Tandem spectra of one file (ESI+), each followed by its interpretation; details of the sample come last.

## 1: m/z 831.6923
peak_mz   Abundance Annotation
104.1044  73
184.0736  1000
185.0743  83
186.0754  64
205.0948  71
209.1169  63        C12H17O3+
215.1415  89
252.2648  110
316.3264  64
333.1465  69
339.2953  77
518.3197  105
634.6763  64
831.6877  140       C47H96N2O7P+ (precursor)
What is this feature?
A weak lead: SM 42:0;O4, C47H97N2O8P, [M+H-H2O]+. This scan alone may not settle the call. RT 6.7 min.

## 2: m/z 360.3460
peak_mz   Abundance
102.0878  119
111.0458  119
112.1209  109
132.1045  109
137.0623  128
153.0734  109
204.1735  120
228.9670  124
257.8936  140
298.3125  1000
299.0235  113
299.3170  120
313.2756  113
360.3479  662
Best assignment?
Ion formula C21H46NO3+; adduct and structure open. This scan alone may not settle the call. RT 6.7 min.

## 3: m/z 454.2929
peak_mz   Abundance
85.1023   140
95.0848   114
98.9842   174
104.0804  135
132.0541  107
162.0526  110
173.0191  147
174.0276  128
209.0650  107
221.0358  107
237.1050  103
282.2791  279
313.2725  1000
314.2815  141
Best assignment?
Ion formula C21H45NO7P+; adduct and structure open. RT 6.7 min.

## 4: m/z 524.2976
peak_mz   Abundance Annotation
83.0857   112       C6H11+
95.0836   147
111.1212  73
155.0102  115       C3H8O5P+
184.0726  518
197.1956  74
272.2944  117       C17H38NO+
275.1951  75
306.2818  83
316.3199  79        C19H42NO2+
339.2903  1000      C21H39O3+
340.2931  206
352.2791  122
459.2100  80
Annotation?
Likely formula C24H46NO9P ([M+H]+, ion C24H47NO9P+). RT 6.7 min.

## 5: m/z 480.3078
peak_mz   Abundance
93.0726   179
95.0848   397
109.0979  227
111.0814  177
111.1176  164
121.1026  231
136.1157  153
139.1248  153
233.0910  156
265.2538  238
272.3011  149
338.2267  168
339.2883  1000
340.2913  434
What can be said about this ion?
Ion formula C23H47NO7P+; adduct and structure open. RT 6.7 min.

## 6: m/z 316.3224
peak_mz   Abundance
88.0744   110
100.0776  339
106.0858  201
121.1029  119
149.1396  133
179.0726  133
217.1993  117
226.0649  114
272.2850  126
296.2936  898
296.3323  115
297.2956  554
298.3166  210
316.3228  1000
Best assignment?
Ion formula probably C19H42NO2+. This scan alone may not settle the call. RT 6.8 min.

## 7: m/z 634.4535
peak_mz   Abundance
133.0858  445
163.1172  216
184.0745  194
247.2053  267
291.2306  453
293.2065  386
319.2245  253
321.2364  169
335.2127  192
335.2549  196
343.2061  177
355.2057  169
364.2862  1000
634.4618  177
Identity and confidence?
Ion formula probably C33H64NO10+. This scan alone may not settle the call. RT 7.3 min.

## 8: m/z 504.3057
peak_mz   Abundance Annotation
119.0548  75
120.9676  101
121.0630  108       C6H10NaO+
132.1018  79        C6H14NO2+
165.0948  90
195.0032  165       C3H9NaO6P+
341.3024  302
342.3035  105
359.2045  67
443.2515  258
444.2550  77
461.2639  1000      C21H43NaO7P+ (C2H5N lost)
462.2595  295       C20H42NNaO7P+ (C3H6 lost)
504.3011  101       C23H48NNaO7P+ (precursor)
Best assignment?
Probably LPE 18:0, C23H48NO7P, as [M+Na]+. RT 7.4 min.

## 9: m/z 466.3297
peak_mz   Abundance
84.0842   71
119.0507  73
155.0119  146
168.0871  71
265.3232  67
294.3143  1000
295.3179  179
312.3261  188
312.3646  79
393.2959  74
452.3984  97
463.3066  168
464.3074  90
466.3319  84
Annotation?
Ion formula C23H49NO6P+; adduct and structure open. RT 7.7 min.

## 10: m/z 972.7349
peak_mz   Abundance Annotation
204.0864  160       C8H14NO5+
221.2249  118
252.2677  123
264.2680  539
282.2778  198
612.6081  160       C42H78NO+
630.6185  1000      C42H80NO2+
631.6165  284
632.6329  283       C42H82NO2+
648.6322  175       C42H82NO3+
675.3184  114
792.7137  112
954.7101  131
955.7255  123
What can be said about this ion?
Probably Hex2Cer 42:2;O2, C54H101NO13, as [M+H]+. RT 7.7 min.

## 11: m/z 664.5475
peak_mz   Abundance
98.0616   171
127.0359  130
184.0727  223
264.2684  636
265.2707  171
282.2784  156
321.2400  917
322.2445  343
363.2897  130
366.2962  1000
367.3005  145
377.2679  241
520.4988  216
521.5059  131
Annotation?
Formula candidates: C35H74N3O8+ (72% of fragment height). RT 7.8 min.

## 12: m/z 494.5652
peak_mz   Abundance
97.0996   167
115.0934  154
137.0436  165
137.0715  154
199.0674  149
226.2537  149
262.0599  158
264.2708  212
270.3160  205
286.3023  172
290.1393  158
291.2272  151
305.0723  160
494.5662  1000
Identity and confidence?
Ion formula probably C34H72N+. Much of the strong signal is not assigned to this ion. RT 8.0 min.

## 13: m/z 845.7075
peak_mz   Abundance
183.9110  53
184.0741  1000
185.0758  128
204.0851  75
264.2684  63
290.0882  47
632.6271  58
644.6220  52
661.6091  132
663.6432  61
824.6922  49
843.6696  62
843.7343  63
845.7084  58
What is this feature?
Probably PC O-40:2, C48H94NO7P, as [M+NH4]+. This scan alone may not settle the call. RT 8.0 min.

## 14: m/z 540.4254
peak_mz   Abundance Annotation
93.0775   154
169.0858  300       C9H13O3+
169.1323  138
183.0735  143
197.0808  184       C10H13O4+
252.2660  171
259.1138  138
264.2693  1000
265.2716  243
270.2791  485       C17H36NO+
282.2799  222       C18H36NO+
289.2093  142
457.3539  169       C26H49O6+ (C5H9N lost)
540.4263  289       C31H58NO6+ (precursor)
Best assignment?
Ion formula probably C31H58NO6+. RT 8.1 min.

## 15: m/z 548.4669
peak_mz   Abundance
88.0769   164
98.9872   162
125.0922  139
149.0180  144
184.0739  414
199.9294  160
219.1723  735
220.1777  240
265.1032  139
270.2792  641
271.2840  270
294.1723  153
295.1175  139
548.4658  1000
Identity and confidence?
Unknown. RT 8.2 min.

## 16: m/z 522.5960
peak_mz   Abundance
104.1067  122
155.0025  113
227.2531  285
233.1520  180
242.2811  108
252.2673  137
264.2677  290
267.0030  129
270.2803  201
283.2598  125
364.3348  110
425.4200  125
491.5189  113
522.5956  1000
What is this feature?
Ion formula probably C36H76N+. This scan alone may not settle the call. Much of the strong signal is not assigned to this ion. RT 8.3 min.

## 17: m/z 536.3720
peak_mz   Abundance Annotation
145.0723  42
169.0843  99
184.0717  52
252.2694  115       C17H34N+
264.2687  1000
265.2753  132
270.2793  415       C17H36NO+
282.2828  149
395.3510  68        C25H47O3+
502.4922  41
520.5121  54
Which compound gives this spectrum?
Ion formula probably C27H55NO7P+. This scan alone may not settle the call. RT 8.4 min.

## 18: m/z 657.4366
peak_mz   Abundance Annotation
163.1131  210
219.1710  179
259.1694  253       C17H23O2+
264.2708  243
267.1222  1000      C14H19O5+
268.1263  206
323.1877  730
324.1876  266       C25H24+•
415.1771  263       C23H27O7+
433.1822  143
471.2407  294       C27H35O7+
472.2430  161
527.2990  193       C31H43O7+
528.3098  146       C31H44O7+•
What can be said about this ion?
Tentatively CC(C)(C)c1cc(CCC(=O)OCC(CO)(CO)COC(=O)CCc2cc(C(C)(C)C)c(O)c(C(C)(C)C)c2)cc(C(C)(C)C)c1O (C39H60O8, [M+H]+). Likely class: Benzene and substituted derivatives. RT 8.6 min.
Structure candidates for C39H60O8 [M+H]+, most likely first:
- 60% CC(C)(C)c1cc(CCC(=O)OCC(CO)(CO)COC(=O)CCc2cc(C(C)(C)C)c(O)c(C(C)(C)C)c2)cc(C(C)(C)C)c1O
- 7% CC(C)(C)c1cc(CCC(=O)OCC(C)(COC(=O)CCc2cc(C(C)(C)C)c(O)c(C(C)(C)C)c2)C(O)O)cc(C(C)(C)C)c1O
- 33% not listed

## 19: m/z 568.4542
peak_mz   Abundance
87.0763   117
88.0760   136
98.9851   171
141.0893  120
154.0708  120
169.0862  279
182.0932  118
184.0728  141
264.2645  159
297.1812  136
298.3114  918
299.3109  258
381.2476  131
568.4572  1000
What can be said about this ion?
Ion formula probably C33H62NO6+. This scan alone may not settle the call. RT 8.9 min.

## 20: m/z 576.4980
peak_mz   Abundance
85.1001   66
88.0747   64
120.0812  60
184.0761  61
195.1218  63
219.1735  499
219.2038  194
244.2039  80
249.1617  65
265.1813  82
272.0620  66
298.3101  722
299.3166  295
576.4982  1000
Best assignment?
Ion formula probably C36H66NO4+. RT 9.0 min.

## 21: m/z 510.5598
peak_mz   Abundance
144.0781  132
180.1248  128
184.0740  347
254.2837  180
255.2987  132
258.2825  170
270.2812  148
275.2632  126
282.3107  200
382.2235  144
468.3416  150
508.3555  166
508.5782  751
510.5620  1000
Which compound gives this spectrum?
Unknown. RT 9.1 min.

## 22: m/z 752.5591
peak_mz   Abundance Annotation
133.1003  160
184.0734  1000
185.0750  118
203.1777  94
266.2798  109
313.2720  117
361.2720  245
389.3189  92        C22H46O3P+
392.2940  113
589.4941  105       C34H70O5P+
613.5549  129       C41H73O3+
695.5134  93
709.3882  232
711.3839  105
What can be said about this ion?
Ion formula probably C43H79NO7P+. RT 9.1 min.

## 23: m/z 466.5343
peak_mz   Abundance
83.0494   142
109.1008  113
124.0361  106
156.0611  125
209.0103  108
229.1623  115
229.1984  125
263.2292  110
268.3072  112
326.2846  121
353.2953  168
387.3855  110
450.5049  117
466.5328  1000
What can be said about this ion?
Ion formula probably C32H68N+. Much of the strong signal is not assigned to this ion. RT 9.4 min.

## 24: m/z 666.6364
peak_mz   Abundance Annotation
138.0525  190
150.1434  105
177.1196  141
252.2701  136       C17H34N+
264.2685  1000
265.2729  194
282.2880  124
283.2646  104       C18H35O2+
311.3010  112
384.3862  90
506.4823  97
525.5063  104
628.6022  86
663.4736  80
What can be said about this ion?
A weak lead: Cer 42:1;O3, C42H83NO4, [M+H]+. RT 9.6 min.

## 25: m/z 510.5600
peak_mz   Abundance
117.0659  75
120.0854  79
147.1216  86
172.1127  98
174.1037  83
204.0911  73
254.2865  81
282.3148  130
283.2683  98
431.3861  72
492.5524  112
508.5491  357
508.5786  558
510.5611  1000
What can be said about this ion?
Ion formula probably C34H72NO+. This scan alone may not settle the call. RT 9.6 min.

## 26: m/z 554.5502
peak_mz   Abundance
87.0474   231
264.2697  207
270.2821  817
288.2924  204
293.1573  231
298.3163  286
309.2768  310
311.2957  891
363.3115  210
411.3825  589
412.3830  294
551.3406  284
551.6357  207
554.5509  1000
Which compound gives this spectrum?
Ion formula probably C35H72NO3+. Much of the strong signal is not assigned to this ion. RT 9.6 min.

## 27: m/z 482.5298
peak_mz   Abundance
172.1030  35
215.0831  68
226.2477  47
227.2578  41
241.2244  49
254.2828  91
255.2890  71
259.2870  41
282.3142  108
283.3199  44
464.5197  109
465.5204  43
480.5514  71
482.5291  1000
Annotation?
Ion formula probably C32H68NO+. This scan alone may not settle the call. RT 9.7 min.

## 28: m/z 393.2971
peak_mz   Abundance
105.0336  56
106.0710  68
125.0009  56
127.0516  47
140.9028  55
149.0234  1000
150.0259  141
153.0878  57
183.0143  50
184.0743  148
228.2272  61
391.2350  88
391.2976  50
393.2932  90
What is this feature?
Ion formula probably C22H42NaO4+. RT 10.0 min.

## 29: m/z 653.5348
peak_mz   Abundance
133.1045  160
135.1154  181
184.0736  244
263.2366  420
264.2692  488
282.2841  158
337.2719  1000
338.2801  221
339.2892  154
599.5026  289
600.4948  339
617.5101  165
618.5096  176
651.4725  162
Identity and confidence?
Ion formula probably C39H73O7+. This scan alone may not settle the call. RT 10.0 min.

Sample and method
Source: Homo sapiens sputum microbiota with fermented food microbes
Mass spectrometer: maXis
Treatment: co-culture with fermented food FF5
Material: cystic fibrosis sputum
Study: CF Sputum vs. Food
Keywords: sputum
